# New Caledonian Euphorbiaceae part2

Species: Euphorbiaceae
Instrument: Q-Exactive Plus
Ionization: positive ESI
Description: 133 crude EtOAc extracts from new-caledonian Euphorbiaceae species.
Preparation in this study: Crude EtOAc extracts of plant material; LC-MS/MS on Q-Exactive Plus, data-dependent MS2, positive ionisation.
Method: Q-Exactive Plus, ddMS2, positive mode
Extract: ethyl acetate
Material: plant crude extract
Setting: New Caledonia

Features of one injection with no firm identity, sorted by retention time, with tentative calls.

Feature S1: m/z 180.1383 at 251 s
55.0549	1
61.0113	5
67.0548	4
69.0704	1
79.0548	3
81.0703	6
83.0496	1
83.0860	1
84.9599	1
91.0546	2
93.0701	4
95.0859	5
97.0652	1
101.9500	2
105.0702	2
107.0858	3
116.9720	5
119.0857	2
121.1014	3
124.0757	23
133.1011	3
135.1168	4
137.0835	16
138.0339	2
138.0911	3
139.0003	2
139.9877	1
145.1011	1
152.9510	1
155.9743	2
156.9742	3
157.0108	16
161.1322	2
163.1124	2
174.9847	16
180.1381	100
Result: By mass alone: 163.1124 C11H15O+, 135.1168 C10H15+, 119.0857 C9H11+, 107.0858 C8H11+, 105.0702 C8H9+, 95.0859 C7H11+, 93.0701 C7H9+, 91.0546 C7H7+, 83.0860 C6H11+, 83.0496 C5H7O+, 81.0703 C6H9+, 79.0548 C6H7+, 67.0548 C5H7+.

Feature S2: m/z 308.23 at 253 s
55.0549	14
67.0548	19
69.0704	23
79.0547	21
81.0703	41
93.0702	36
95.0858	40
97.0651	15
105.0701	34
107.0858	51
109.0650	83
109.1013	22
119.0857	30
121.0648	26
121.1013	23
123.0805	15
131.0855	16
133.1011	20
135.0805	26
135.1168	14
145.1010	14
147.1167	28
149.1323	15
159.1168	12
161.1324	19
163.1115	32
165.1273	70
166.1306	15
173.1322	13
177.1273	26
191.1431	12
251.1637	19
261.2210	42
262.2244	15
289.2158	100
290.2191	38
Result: Tentative composition C19H31O3+. What was isolated is the M+1 isotope of that ion.

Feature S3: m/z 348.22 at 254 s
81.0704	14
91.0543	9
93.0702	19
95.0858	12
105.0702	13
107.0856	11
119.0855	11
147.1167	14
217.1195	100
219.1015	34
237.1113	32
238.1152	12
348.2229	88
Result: By mass alone: 147.1167 C11H15+, 119.0855 C9H11+, 107.0856 C8H11+, 105.0702 C8H9+, 95.0858 C7H11+, 93.0702 C7H9+, 91.0543 C7H7+, 81.0704 C6H9+.

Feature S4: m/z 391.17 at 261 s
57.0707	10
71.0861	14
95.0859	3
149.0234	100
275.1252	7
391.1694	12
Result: By mass alone: 71.0861 C5H11+, 57.0707 C4H9+.

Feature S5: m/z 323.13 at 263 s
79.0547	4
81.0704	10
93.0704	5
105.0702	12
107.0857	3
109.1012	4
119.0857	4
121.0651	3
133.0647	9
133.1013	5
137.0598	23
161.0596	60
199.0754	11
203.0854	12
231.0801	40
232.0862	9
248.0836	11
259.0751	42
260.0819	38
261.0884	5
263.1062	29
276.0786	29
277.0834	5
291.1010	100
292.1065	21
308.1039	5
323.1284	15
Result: By mass alone: 105.0702 C8H9+, 93.0704 C7H9+, 81.0704 C6H9+.

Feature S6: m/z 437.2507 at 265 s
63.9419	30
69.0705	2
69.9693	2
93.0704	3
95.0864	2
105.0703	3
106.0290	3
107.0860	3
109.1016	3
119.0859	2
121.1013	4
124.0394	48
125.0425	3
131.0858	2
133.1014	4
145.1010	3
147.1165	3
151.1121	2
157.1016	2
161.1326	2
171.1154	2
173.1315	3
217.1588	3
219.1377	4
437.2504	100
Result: By mass alone: 147.1165 C11H15+, 145.1010 C11H13+, 109.1016 C8H13+, 107.0860 C8H11+, 105.0703 C8H9+, 93.0704 C7H9+.

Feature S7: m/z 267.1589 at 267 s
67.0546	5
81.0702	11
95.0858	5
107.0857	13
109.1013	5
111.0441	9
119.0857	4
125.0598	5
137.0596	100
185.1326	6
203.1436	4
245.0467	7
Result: By mass alone: 109.1013 C8H13+, 107.0857 C8H11+, 81.0702 C6H9+, 67.0546 C5H7+.

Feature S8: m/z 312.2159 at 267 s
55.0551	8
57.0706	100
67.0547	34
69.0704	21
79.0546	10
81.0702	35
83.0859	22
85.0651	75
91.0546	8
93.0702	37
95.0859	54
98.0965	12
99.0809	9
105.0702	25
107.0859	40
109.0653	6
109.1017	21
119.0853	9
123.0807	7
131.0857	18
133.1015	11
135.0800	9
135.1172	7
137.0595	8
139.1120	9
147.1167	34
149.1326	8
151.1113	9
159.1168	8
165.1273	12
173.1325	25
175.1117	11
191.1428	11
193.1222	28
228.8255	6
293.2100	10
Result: By mass alone: 149.1326 C11H17+, 147.1167 C11H15+, 135.1172 C10H15+, 119.0853 C9H11+, 109.1017 C8H13+, 109.0653 C7H9O+, 107.0859 C8H11+, 105.0702 C8H9+, 99.0809 C6H11O+, 98.0965 C6H12N+, 95.0859 C7H11+, 93.0702 C7H9+, 91.0546 C7H7+, 85.0651 C5H9O+, 83.0859 C6H11+, 81.0702 C6H9+, 79.0546 C6H7+, 69.0704 C5H9+, 67.0547 C5H7+, 57.0706 C4H9+, 55.0551 C4H7+.

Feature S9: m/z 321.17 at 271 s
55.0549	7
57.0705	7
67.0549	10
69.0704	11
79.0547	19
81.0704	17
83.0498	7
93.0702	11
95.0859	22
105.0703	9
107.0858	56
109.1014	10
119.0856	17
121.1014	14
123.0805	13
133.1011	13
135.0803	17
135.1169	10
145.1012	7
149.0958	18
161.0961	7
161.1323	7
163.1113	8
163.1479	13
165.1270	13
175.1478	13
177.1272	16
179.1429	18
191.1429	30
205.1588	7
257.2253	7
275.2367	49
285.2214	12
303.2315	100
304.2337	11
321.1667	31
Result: By mass alone: 163.1479 C12H19+, 161.1323 C12H17+, 145.1012 C11H13+, 135.1169 C10H15+, 119.0856 C9H11+, 109.1014 C8H13+, 107.0858 C8H11+, 105.0703 C8H9+, 95.0859 C7H11+, 93.0702 C7H9+, 83.0498 C5H7O+, 81.0704 C6H9+, 79.0547 C6H7+, 69.0704 C5H9+, 67.0549 C5H7+, 57.0705 C4H9+, 55.0549 C4H7+.

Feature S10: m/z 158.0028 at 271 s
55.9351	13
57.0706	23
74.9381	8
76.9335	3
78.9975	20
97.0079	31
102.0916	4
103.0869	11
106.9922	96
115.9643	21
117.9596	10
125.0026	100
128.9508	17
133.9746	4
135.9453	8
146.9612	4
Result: Unassigned.

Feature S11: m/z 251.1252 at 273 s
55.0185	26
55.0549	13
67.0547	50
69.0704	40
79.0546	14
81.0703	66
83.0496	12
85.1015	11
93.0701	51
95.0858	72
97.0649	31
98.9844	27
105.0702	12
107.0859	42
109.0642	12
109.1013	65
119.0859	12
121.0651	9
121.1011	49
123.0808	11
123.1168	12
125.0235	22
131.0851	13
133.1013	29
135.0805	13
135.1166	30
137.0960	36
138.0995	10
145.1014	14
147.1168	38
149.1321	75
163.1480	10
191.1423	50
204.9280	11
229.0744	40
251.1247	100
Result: By mass alone: 149.1321 C11H17+, 135.1166 C10H15+, 123.1168 C9H15+, 109.1013 C8H13+, 107.0859 C8H11+, 95.0858 C7H11+, 93.0701 C7H9+, 85.1015 C6H13+, 83.0496 C5H7O+, 81.0703 C6H9+, 79.0546 C6H7+, 69.0704 C5H9+, 67.0547 C5H7+, 55.0549 C4H7+, 55.0185 C3H3O+.

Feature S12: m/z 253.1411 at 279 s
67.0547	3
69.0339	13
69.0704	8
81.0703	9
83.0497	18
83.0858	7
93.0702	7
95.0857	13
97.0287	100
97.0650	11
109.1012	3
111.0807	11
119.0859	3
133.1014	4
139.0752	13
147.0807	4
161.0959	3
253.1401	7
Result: By mass alone: 95.0857 C7H11+, 83.0858 C6H11+, 83.0497 C5H7O+, 81.0703 C6H9+, 69.0704 C5H9+, 69.0339 C4H5O+.

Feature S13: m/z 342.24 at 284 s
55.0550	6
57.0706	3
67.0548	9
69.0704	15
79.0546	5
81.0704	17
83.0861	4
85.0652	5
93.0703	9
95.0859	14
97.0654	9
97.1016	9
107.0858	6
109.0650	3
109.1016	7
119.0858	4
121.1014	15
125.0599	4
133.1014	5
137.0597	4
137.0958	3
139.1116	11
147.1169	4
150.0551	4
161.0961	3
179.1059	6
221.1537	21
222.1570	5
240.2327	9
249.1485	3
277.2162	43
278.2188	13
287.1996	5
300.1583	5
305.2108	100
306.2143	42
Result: By mass alone: 109.1016 C8H13+, 107.0858 C8H11+, 97.1016 C7H13+, 97.0654 C6H9O+, 95.0859 C7H11+, 93.0703 C7H9+, 81.0704 C6H9+, 69.0704 C5H9+, 67.0548 C5H7+, 55.0550 C4H7+.

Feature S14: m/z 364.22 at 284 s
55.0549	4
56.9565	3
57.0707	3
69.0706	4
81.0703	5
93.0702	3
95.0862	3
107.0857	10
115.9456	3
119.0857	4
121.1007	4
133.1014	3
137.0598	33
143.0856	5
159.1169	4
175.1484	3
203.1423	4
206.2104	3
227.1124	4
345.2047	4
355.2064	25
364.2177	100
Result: By mass alone: 159.1169 C12H15+, 143.0856 C11H11+, 119.0857 C9H11+, 107.0857 C8H11+, 95.0862 C7H11+, 93.0702 C7H9+, 81.0703 C6H9+, 69.0706 C5H9+, 57.0707 C4H9+, 55.0549 C4H7+.

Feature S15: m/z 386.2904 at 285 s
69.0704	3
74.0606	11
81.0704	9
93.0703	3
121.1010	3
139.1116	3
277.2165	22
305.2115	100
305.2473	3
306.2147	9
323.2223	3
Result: By mass alone: 81.0704 C6H9+, 74.0606 C3H8NO+.

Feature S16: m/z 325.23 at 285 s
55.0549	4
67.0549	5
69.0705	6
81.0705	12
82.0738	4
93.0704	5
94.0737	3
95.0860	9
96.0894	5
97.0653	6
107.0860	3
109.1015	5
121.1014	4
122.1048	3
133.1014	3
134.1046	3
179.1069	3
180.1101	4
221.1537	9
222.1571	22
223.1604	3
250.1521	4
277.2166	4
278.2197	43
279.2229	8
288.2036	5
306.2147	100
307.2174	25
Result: By mass alone: 97.0653 C6H9O+, 95.0860 C7H11+, 93.0704 C7H9+, 81.0705 C6H9+, 69.0705 C5H9+.
